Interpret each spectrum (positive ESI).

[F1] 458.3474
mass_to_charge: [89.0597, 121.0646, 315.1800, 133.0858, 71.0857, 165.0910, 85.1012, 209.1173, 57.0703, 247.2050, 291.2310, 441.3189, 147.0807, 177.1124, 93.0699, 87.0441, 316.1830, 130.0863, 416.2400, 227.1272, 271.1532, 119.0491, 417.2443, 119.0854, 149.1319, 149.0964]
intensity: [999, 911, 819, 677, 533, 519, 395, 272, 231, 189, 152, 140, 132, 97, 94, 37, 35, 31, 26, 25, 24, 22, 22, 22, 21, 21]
ann: [null, "C8H9O+", "C16H27O6+", null, "C5H11+", "C10H13O2+", "C6H13+", "C12H17O3+", "C4H9+", "C17H27O+", null, null, "C10H11O+", null, "C7H9+", null, null, null, null, null, null, null, null, null, null, null]
Identity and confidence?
Tentatively CCCCCCCCCc1ccc(OCCOCCOCCOCCOCCO)cc1 or a related isomer (C25H44O6, [M+NH4]+). Class: Benzene and substituted derivatives. (p = 0.51). RT 6.9 min.
Structure candidates for C25H44O6 [M+NH4]+, most likely first: CCCCCCC(C)(C)c1ccc(OCCOCCOCCOCCOCCO)cc1, p=28% | CCCCCCCCCc1ccc(OCCOCCOCCOCCOCCO)cc1, p=14% | not listed, p=58%

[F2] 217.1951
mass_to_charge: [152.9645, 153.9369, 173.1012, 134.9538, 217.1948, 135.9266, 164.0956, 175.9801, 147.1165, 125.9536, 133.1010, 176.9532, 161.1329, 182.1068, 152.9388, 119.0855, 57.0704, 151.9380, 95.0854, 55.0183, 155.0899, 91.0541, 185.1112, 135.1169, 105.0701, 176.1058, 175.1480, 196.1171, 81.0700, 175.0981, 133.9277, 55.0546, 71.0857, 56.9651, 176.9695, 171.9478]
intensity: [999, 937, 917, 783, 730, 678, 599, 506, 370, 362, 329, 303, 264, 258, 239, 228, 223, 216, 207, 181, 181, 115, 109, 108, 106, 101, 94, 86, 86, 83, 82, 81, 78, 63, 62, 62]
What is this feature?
Tentative composition C16H25+. This scan alone may not settle the call. Much of the strong signal is not assigned to this ion. RT 7.0 min.

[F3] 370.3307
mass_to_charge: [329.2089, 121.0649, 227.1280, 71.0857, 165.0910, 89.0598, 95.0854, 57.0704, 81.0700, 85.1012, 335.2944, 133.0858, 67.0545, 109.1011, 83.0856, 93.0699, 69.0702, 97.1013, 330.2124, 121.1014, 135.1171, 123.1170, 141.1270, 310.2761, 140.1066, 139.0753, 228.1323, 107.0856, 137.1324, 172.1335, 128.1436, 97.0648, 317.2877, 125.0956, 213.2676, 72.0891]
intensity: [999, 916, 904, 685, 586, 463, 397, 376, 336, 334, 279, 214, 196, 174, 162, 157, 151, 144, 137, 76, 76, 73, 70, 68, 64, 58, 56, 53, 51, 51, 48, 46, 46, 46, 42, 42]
ann: [null, "C8H9O+", null, "C5H11+", "C10H13O2+", null, "C7H11+", "C4H9+", "C6H9+", "C6H13+", "C22H39O2+ (H2O + NH3 lost)", null, "C5H7+", "C8H13+", "C6H11+", "C7H9+", "C5H9+", "C7H13+", null, "C9H13+", "C10H15+", "C9H15+", "C9H17O+", null, null, "C8H11O2+", null, "C8H11+", "C10H17+", "C9H18NO2+", null, "C6H9O+", null, "C8H13O+", null, null]
Annotation?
C22H44NO3+; most likely C22H40O3 as [M+NH4]+. No structure assigned. (p = 0.84). RT 7.0 min.

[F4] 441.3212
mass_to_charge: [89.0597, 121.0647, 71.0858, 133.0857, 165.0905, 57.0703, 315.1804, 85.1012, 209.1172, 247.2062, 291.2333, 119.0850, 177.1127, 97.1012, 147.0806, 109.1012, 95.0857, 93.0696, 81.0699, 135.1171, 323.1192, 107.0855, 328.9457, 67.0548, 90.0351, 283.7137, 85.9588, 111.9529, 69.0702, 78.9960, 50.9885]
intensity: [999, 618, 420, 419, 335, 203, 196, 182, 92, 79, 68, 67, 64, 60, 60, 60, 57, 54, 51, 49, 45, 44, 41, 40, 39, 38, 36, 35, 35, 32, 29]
ann: [null, "C8H9O+", "C5H11+", null, "C10H13O2+", "C4H9+", "C16H27O6+", "C6H13+", "C12H17O3+", "C17H27O+", null, "C9H11+", null, "C7H13+", "C10H11O+", "C8H13+", "C7H11+", "C7H9+", "C6H9+", "C10H15+", null, "C8H11+", null, null, null, null, null, null, null, null, null]
Which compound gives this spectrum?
Tentatively CCCCCCCCCc1ccc(OCCOCCOCCOCCOCCO)cc1 or a related isomer (C25H44O6, [M+H]+). (p = 0.52). RT 7.0 min.
Structure candidates for C25H44O6 [M+H]+, most likely first: CCCCCCCCCc1ccc(OCCOCCOCCOCCOCCO)cc1, p=28% | CCCCCCC(C)(C)c1ccc(OCCOCCOCCOCCOCCO)cc1, p=14% | not listed, p=58%

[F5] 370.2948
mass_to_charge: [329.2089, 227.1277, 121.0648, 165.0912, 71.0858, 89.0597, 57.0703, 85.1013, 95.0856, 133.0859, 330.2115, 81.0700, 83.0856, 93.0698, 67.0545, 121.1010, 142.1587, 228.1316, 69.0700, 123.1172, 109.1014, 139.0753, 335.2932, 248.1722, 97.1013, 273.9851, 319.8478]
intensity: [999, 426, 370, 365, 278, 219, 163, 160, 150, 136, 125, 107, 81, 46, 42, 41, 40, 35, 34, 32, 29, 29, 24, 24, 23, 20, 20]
ann: [null, "C12H19O4+", "C8H9O+", "C10H13O2+", "C5H11+", null, "C4H9+", "C6H13+", "C7H11+", null, null, "C6H9+", "C6H11+", "C7H9+", "C5H7+", "C9H13+", null, null, null, null, null, null, null, null, null, null, null]
Annotation?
C21H40NO4+; most likely C21H36O4 as [M+NH4]+. No structure assigned. (p = 0.98). RT 7.0 min.

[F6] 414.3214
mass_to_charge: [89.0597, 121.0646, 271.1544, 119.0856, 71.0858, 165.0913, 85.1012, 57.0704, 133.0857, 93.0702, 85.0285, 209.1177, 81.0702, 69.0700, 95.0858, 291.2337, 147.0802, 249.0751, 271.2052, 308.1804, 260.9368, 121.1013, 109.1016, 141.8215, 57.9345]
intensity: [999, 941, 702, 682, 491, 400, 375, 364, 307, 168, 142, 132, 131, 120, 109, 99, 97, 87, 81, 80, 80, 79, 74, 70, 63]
ann: [null, "C8H9O+", "C14H23O5+", "C9H11+", "C5H11+", "C10H13O2+", "C6H13+", "C4H9+", null, "C7H9+", "C4H5O2+", "C12H17O3+", "C6H9+", "C5H9+", "C7H11+", null, "C10H11O+", null, null, null, null, "C9H13+", "C8H13+", null, null]
Best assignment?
Tentatively nonoxynol 4, CCCCCCCCCc1ccc(OCCOCCOCCOCCO)cc1 or a related isomer (C23H40O5, [M+NH4]+). (p = 0.51). RT 7.0 min.
Structure candidates for C23H40O5 [M+NH4]+, most likely first: CCCCCCC(C)(C)c1ccc(OCCOCCOCCOCCO)cc1, p=30% | nonoxynol 4, CCCCCCCCCc1ccc(OCCOCCOCCOCCO)cc1, p=19% | not listed, p=51%

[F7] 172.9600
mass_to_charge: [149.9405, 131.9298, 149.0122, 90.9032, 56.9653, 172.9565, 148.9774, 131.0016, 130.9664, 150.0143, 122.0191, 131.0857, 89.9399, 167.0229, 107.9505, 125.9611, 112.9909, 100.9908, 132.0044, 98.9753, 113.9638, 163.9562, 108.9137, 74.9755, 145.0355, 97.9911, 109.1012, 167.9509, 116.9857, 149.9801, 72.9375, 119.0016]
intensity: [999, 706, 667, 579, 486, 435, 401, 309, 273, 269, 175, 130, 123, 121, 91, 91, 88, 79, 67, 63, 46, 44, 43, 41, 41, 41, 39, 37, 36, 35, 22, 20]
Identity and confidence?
Reads as inorganic or metal-containing ion. (p = 0.80). RT 7.0 min.

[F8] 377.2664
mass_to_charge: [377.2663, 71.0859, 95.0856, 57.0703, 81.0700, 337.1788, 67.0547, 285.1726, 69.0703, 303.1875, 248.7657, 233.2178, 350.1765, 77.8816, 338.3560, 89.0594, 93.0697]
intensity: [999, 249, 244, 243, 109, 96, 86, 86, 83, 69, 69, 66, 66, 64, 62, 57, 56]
ann: ["C21H38NaO4+ precursor", "C5H11+", "C7H11+", "C4H9+", "C6H9+", null, "C5H7+", null, "C5H9+", null, null, null, null, null, null, null, "C7H9+"]
Best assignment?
Tentative composition C21H38NaO4+. The call may need more than this one scan. (p = 0.51). RT 7.0 min.

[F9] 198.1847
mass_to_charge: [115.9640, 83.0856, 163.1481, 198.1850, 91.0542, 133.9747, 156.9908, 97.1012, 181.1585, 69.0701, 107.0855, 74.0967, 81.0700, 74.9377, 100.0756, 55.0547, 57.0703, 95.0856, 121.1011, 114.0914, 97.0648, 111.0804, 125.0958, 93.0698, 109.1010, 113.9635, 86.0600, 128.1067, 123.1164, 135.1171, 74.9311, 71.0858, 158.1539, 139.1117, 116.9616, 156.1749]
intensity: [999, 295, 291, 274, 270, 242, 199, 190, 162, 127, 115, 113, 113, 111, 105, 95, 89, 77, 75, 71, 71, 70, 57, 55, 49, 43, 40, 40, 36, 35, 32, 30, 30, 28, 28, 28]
ann: [null, "C6H11+", "C12H19+ (H2O + NH3 lost)", "C12H24NO+ precursor", "C7H7+", null, null, "C7H13+", "C12H21O+ (NH3 lost)", "C5H9+", "C8H11+ (C4H13NO lost)", "C4H12N+", "C6H9+", null, "C5H10NO+ (C7H14 lost)", "C4H7+", "C4H9+", "C7H11+", "C9H13+ (C3H11NO lost)", "C6H12NO+ (C6H12 lost)", "C6H9O+", "C7H11O+ (C5H13N lost)", "C8H13O+ (C4H11N lost)", "C7H9+", "C8H13+ (C4H11NO lost)", null, "C4H8NO+", null, null, null, null, null, null, null, null, null]
Best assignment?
Ion formula C12H24NO+; adduct and structure open. (p = 0.99). RT 7.0 min.

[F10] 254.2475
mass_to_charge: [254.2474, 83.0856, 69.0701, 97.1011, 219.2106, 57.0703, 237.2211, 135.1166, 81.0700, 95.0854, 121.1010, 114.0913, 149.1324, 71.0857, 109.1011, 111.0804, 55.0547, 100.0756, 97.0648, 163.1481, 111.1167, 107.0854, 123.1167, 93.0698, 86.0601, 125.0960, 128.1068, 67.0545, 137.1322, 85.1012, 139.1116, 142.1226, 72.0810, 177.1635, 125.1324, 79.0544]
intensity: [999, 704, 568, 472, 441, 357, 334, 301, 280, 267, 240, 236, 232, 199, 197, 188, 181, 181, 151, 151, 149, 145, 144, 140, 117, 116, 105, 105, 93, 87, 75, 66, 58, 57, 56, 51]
ann: ["C16H32NO+ precursor", "C6H11+", "C5H9+", "C7H13+", "C16H27+ (H2O + NH3 lost)", "C4H9+", "C16H29O+ (NH3 lost)", "C10H15+", "C6H9+", "C7H11+", "C9H13+", "C6H12NO+", null, "C5H11+", "C8H13+", "C7H11O+", "C4H7+", "C5H10NO+", "C6H9O+", null, "C8H15+", "C8H11+", "C9H15+", "C7H9+", "C4H8NO+", "C8H13O+", "C7H14NO+", "C5H7+", "C10H17+", "C6H13+", "C9H15O+", "C8H16NO+", "C4H10N+", "C13H21+ (C3H11NO lost)", "C9H17+", "C6H7+"]
Annotation?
C16H32NO+; most likely C16H31NO as [M+H]+. No structure assigned. Class: Fatty Acyls. (p = 0.75). RT 7.1 min.

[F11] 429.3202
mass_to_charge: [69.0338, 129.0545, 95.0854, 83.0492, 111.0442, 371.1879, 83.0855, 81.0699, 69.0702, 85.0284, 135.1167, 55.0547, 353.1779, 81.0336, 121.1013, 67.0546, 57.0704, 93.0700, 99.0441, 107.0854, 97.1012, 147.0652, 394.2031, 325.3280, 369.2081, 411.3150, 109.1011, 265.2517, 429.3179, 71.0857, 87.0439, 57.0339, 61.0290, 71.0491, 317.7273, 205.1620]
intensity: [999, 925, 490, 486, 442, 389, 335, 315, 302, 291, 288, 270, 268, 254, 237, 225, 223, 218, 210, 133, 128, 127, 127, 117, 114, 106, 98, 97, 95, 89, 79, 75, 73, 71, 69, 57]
ann: ["C4H5O+", "C6H9O3+", "C7H11+", "C5H7O+", "C6H7O2+", null, "C6H11+", "C6H9+", "C5H9+", "C4H5O2+", "C10H15+", "C4H7+", null, "C5H5O+", "C9H13+", "C5H7+", "C4H9+", "C7H9+", "C5H7O2+", "C8H11+", "C7H13+", "C6H11O4+", null, null, null, null, "C8H13+", "C18H33O+", "C24H45O6+ precursor", "C5H11+", "C4H7O2+", "C3H5O+", "C2H5O2+", "C4H7O+", null, null]
Best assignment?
Tentatively Sorbitan monooleate, CCCCCCCCC=CCCCCCCCC(=O)OCC(O)C1OCC(O)C1O or a related isomer (C24H44O6, [M+H]+). Class: Fatty Acyls. (p = 0.52). RT 7.1 min.
Structure candidates for C24H44O6 [M+H]+, most likely first: Sorbitan monooleate, CCCCCCCCC=CCCCCCCCC(=O)OCC(O)C1OCC(O)C1O, p=49% | CCCCCCCCC=CCCCCCCCC(=O)OC(CO)C1OCC(O)C1O, p=5% | not listed, p=46%

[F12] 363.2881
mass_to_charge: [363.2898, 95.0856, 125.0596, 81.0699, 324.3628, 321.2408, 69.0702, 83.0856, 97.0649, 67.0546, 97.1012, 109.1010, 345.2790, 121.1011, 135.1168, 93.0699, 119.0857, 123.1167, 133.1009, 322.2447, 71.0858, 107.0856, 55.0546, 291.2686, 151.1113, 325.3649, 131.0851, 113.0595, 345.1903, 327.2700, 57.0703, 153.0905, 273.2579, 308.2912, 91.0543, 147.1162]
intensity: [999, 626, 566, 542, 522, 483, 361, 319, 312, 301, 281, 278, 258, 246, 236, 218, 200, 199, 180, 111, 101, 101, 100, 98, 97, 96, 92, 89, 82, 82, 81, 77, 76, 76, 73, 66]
ann: ["C23H39O3+ precursor", "C7H11+", "C7H9O2+", "C6H9+", null, null, "C5H9+", "C6H11+", "C6H9O+", "C5H7+", "C7H13+", "C8H13+", "C23H37O2+ (H2O lost)", "C9H13+", "C10H15+", "C7H9+", "C9H11+", "C9H15+", "C10H13+", null, "C5H11+", "C8H11+", "C4H7+", "C20H35O+ (C3H4O2 lost)", "C10H15O+", null, "C10H11+", "C6H9O2+", null, null, "C4H9+", "C9H13O2+", "C20H33+ (C3H6O3 lost)", null, "C7H7+", "C11H15+"]
Best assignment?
Tentative composition C23H39O3+. (p = 0.69). RT 7.1 min.

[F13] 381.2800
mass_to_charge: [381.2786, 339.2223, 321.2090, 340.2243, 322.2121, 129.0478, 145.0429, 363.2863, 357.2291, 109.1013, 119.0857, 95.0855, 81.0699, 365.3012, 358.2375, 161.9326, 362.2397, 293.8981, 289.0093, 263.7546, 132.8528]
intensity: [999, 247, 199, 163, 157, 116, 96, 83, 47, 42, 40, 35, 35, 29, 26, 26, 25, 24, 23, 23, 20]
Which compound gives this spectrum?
By mass alone: 119.0857 C9H11+, 109.1013 C8H13+, 95.0855 C7H11+, 81.0699 C6H9+. No confident formula. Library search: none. RT 7.1 min.

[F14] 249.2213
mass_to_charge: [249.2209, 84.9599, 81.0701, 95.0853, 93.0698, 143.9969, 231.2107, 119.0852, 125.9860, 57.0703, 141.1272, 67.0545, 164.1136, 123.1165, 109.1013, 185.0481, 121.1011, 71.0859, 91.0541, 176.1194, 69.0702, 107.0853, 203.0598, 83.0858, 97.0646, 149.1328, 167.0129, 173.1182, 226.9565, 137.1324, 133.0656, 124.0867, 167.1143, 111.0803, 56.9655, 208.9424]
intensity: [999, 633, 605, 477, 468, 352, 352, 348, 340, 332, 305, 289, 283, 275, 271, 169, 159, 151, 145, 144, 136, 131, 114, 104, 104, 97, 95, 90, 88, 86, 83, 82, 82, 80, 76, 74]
ann: ["C17H29O+ precursor", null, "C6H9+", "C7H11+", "C7H9+", null, "C17H27+ (H2O lost)", "C9H11+", null, "C4H9+", "C9H17O+", "C5H7+", null, "C9H15+", "C8H13+", null, "C9H13+", "C5H11+", "C7H7+", null, "C5H9+", "C8H11+", null, "C6H11+", "C6H9O+", "C11H17+", null, null, null, "C10H17+", null, null, null, "C7H11O+", null, null]
Annotation?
Ion formula C17H29O+; adduct and structure open. (p = 0.99). RT 7.1 min.

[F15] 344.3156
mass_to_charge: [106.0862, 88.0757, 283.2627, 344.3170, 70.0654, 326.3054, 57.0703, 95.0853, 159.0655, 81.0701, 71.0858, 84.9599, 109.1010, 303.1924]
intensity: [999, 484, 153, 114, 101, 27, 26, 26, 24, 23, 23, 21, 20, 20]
ann: ["C4H12NO2+", "C4H10NO+", "C18H35O2+ (C2H7NO lost)", "C20H42NO3+ precursor", "C4H8N+", null, null, null, null, null, null, null, null, null]
Annotation?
[M+H]+ of C20H41NO3; probably N,N-bis(2-hydroxyethyl)hexadecanamide, CCCCCCCCCCCCCCCC(=O)N(CCO)CCO or a near isomer. Class: Fatty Acyls. (p = 0.77). RT 7.1 min.
Structure candidates for C20H41NO3 [M+H]+, most likely first: N,N-bis(2-hydroxyethyl)hexadecanamide, CCCCCCCCCCCCCCCC(=O)N(CCO)CCO, p=77% | not listed, p=23%

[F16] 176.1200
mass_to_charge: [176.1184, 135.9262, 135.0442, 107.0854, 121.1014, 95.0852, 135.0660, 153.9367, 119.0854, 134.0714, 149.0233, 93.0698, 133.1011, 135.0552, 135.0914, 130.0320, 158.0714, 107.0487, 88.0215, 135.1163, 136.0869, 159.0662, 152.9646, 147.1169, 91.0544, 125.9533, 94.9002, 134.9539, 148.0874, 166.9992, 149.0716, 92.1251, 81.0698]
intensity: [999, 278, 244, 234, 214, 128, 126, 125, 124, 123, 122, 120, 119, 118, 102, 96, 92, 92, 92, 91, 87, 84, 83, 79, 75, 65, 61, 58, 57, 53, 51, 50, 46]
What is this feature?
Tentative composition C10H14N3+. RT 7.1 min.

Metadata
Sample origin: Mus musculus
Mass spectrometer: Q Exactive
Sample metadata: strain: C57BL/6N; method: C18 reverse phase, positive mode, Q Exactive; treatment: sleep deprivation; material: serum; extract: methanol-water (4:1)
Project: ONR Primary - plasma
Keywords: sleep, GNPS, plasma, metabolomics
